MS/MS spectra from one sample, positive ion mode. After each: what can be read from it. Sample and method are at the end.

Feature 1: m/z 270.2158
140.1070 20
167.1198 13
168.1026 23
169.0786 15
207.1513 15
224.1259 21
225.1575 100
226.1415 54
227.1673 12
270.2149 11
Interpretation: Ion formula probably C14H28N3O2+. This scan alone may not settle the call. Some main peaks are unassigned, so the spectrum may be mixed. RT 11.3 min.

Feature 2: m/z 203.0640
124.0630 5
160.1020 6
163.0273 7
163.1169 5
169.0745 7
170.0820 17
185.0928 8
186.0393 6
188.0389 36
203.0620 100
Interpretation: Ion formula probably C11H11N2S+. This scan alone may not settle the call. RT 11.2 min.

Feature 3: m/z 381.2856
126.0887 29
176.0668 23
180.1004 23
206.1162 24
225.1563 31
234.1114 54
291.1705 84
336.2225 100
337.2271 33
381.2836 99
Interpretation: Ion C20H37N4O3+, likely [M+H]+ of C20H36N4O3; structure open. Some main peaks are unassigned, so the spectrum may be mixed. RT 11.3 min.

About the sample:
Instrument: maXis
Run type: blank
Method: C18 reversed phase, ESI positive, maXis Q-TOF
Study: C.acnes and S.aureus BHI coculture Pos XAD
